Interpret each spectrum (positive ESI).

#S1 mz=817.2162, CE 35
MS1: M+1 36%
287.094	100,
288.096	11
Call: Best ion formula, uncertain: C38H41O20+. This scan alone may not settle the call. RT = 36.4 min

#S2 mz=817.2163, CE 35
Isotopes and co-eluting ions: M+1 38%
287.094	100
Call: Best ion formula, uncertain: C38H41O20+. This scan alone may not settle the call. RT = 36.4 min

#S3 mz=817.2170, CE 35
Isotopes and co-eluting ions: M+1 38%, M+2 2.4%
287.077	100 "C12H15O8+"
Call: Best ion formula, uncertain: C38H41O20+. This scan alone may not settle the call. (p = 0.88). RT = 36.5 min

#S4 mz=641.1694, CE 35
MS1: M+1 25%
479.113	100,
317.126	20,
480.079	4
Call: Best ion formula, uncertain: C28H33O17+. This scan alone may not settle the call. Some main peaks are unassigned, so the spectrum may be mixed. RT = 36.5 min

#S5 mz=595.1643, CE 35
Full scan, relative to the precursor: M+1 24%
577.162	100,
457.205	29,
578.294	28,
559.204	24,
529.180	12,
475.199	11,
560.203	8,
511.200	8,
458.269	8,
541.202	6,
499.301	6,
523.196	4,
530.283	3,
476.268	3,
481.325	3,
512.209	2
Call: Best ion formula, uncertain: C27H31O15+. This scan alone may not settle the call. RT = 36.8 min

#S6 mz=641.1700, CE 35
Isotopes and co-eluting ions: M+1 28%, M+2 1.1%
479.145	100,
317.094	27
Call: Best ion formula, uncertain: C28H33O17+. This scan alone may not settle the call. Some main peaks are unassigned, so the spectrum may be mixed. RT = 37.1 min

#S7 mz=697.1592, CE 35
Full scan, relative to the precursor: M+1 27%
287.085	100,
449.066	55,
535.071	17 "C23H19O15+",
329.115	7,
517.160	6
Call: Best ion formula, uncertain: C30H33O19+. This scan alone may not settle the call. (p = 0.75). RT = 37.6 min

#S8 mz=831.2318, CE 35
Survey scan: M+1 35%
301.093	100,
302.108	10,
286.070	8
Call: Best ion formula, uncertain: C39H43O20+. This scan alone may not settle the call. RT = 37.8 min

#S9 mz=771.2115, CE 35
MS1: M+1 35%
271.046	100 "C11H11O8+"
Call: Best ion formula, uncertain: C37H39O18+. This scan alone may not settle the call. (p = 0.70). RT = 38.1 min.
Ranked candidates: CC(=O)OCC1OC(Oc2cc(O)c3c(=O)c(-c4ccc(O)cc4)coc3c2)C=CC1OC1OC(COC(C)=O)C(OC(C)=O)C(OC(C)=O)C1OC(C)=O as [M+H]+: 0.11 | Pelargonidin 3-(6''-ferulylglucoside)-5-glucoside, COc1cc(C=CC(=O)OCC2OC(Oc3cc4c(OC5OC(CO)C(O)C(O)C5O)cc(O)cc4[o+]c3-c3ccc(O)cc3)C(O)C(O)C2O)ccc1O as [M]+: 0.03 | COc1cc(C=CC(=O)OCC2OC(Oc3cc(O)cc4[o+]c(-c5ccc(O)cc5)c(OC5OC(CO)C(O)C(O)C5O)cc34)C(O)C(O)C2O)ccc1O as [M]+: 0.03 | not listed: 0.83

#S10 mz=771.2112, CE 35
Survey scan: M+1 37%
271.066	100 "C8H15O10+"
Call: Best ion formula, uncertain: C37H39O18+. This scan alone may not settle the call. (p = 0.70). RT = 38.1 min.
Ranked candidates: CC(=O)OCC1OC(Oc2cc(O)c3c(=O)c(-c4ccc(O)cc4)coc3c2)C=CC1OC1OC(COC(C)=O)C(OC(C)=O)C(OC(C)=O)C1OC(C)=O as [M+H]+: 0.11 | Pelargonidin 3-(6''-ferulylglucoside)-5-glucoside, COc1cc(C=CC(=O)OCC2OC(Oc3cc4c(OC5OC(CO)C(O)C(O)C5O)cc(O)cc4[o+]c3-c3ccc(O)cc3)C(O)C(O)C2O)ccc1O as [M]+: 0.03 | COc1cc(C=CC(=O)OCC2OC(Oc3cc(O)cc4[o+]c(-c5ccc(O)cc5)c(OC5OC(CO)C(O)C(O)C5O)cc34)C(O)C(O)C2O)ccc1O as [M]+: 0.03 | not listed: 0.83

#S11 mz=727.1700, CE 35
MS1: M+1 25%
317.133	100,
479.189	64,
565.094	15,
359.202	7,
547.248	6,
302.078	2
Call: Formula candidates: C23H41N2O20P2+ 0.13. RT = 38.1 min

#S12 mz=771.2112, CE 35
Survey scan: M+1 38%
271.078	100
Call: Best ion formula, uncertain: C37H39O18+. This scan alone may not settle the call. Some main peaks are unassigned, so the spectrum may be mixed. RT = 38.1 min

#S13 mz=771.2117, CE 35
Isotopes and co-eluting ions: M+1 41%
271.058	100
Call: Best ion formula, uncertain: C37H39O18+. This scan alone may not settle the call. RT = 38.1 min

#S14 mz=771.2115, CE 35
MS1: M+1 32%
271.097	100 "C16H15O4+"
Call: Best ion formula, uncertain: C37H39O18+. This scan alone may not settle the call. (p = 0.70). RT = 38.2 min.
Ranked candidates: CC(=O)OCC1OC(Oc2cc(O)c3c(=O)c(-c4ccc(O)cc4)coc3c2)C=CC1OC1OC(COC(C)=O)C(OC(C)=O)C(OC(C)=O)C1OC(C)=O as [M+H]+: 0.11 | Pelargonidin 3-(6''-ferulylglucoside)-5-glucoside, COc1cc(C=CC(=O)OCC2OC(Oc3cc4c(OC5OC(CO)C(O)C(O)C5O)cc(O)cc4[o+]c3-c3ccc(O)cc3)C(O)C(O)C2O)ccc1O as [M]+: 0.03 | COc1cc(C=CC(=O)OCC2OC(Oc3cc(O)cc4[o+]c(-c5ccc(O)cc5)c(OC5OC(CO)C(O)C(O)C5O)cc34)C(O)C(O)C2O)ccc1O as [M]+: 0.03 | not listed: 0.83

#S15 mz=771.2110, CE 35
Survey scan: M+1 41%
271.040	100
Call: Best ion formula, uncertain: C37H39O18+. This scan alone may not settle the call. (p = 0.70). RT = 38.2 min.
Ranked candidates: CC(=O)OCC1OC(Oc2cc(O)c3c(=O)c(-c4ccc(O)cc4)coc3c2)C=CC1OC1OC(COC(C)=O)C(OC(C)=O)C(OC(C)=O)C1OC(C)=O as [M+H]+: 0.11 | Pelargonidin 3-(6''-ferulylglucoside)-5-glucoside, COc1cc(C=CC(=O)OCC2OC(Oc3cc4c(OC5OC(CO)C(O)C(O)C5O)cc(O)cc4[o+]c3-c3ccc(O)cc3)C(O)C(O)C2O)ccc1O as [M]+: 0.03 | COc1cc(C=CC(=O)OCC2OC(Oc3cc(O)cc4[o+]c(-c5ccc(O)cc5)c(OC5OC(CO)C(O)C(O)C5O)cc34)C(O)C(O)C2O)ccc1O as [M]+: 0.03 | not listed: 0.83

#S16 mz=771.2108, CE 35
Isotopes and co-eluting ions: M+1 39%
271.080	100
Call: Best ion formula, uncertain: C37H39O18+. This scan alone may not settle the call. RT = 38.2 min

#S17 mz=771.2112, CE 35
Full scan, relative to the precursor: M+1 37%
271.080	100 "C12H15O7+"
Call: Best ion formula, uncertain: C37H39O18+. This scan alone may not settle the call. (p = 0.70). RT = 38.3 min.
Ranked candidates: CC(=O)OCC1OC(Oc2cc(O)c3c(=O)c(-c4ccc(O)cc4)coc3c2)C=CC1OC1OC(COC(C)=O)C(OC(C)=O)C(OC(C)=O)C1OC(C)=O as [M+H]+: 0.11 | Pelargonidin 3-(6''-ferulylglucoside)-5-glucoside, COc1cc(C=CC(=O)OCC2OC(Oc3cc4c(OC5OC(CO)C(O)C(O)C5O)cc(O)cc4[o+]c3-c3ccc(O)cc3)C(O)C(O)C2O)ccc1O as [M]+: 0.03 | COc1cc(C=CC(=O)OCC2OC(Oc3cc(O)cc4[o+]c(-c5ccc(O)cc5)c(OC5OC(CO)C(O)C(O)C5O)cc34)C(O)C(O)C2O)ccc1O as [M]+: 0.03 | not listed: 0.83

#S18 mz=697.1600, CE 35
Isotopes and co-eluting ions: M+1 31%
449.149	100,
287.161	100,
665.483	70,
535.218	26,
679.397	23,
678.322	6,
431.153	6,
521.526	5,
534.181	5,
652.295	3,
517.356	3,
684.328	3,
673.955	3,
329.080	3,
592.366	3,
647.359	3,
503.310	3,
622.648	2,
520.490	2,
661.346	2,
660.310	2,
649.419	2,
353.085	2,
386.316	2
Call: Ion formula C30H33O19+; adduct and structure open. This scan alone may not settle the call. Some main peaks are unassigned, so the spectrum may be mixed. RT = 38.3 min

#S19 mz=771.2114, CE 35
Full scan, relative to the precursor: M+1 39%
271.067	100 "C8H15O10+"
Call: Best ion formula, uncertain: C37H39O18+. This scan alone may not settle the call. (p = 0.70). RT = 38.3 min.
Ranked candidates: CC(=O)OCC1OC(Oc2cc(O)c3c(=O)c(-c4ccc(O)cc4)coc3c2)C=CC1OC1OC(COC(C)=O)C(OC(C)=O)C(OC(C)=O)C1OC(C)=O as [M+H]+: 0.11 | Pelargonidin 3-(6''-ferulylglucoside)-5-glucoside, COc1cc(C=CC(=O)OCC2OC(Oc3cc4c(OC5OC(CO)C(O)C(O)C5O)cc(O)cc4[o+]c3-c3ccc(O)cc3)C(O)C(O)C2O)ccc1O as [M]+: 0.03 | COc1cc(C=CC(=O)OCC2OC(Oc3cc(O)cc4[o+]c(-c5ccc(O)cc5)c(OC5OC(CO)C(O)C(O)C5O)cc34)C(O)C(O)C2O)ccc1O as [M]+: 0.03 | not listed: 0.83

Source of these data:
Listed for the study as a whole: Petroselinum crispum, blank sample
Instrument: LTQ-FT (Thermo Fisher Scientific)
This injection: cultivar: Paramount; treatment: cultivation shelf grown, 34S labeled; organism: Petroselinum crispum; tissue: shoot
Project: LC-MS analysis of parsley
Accession: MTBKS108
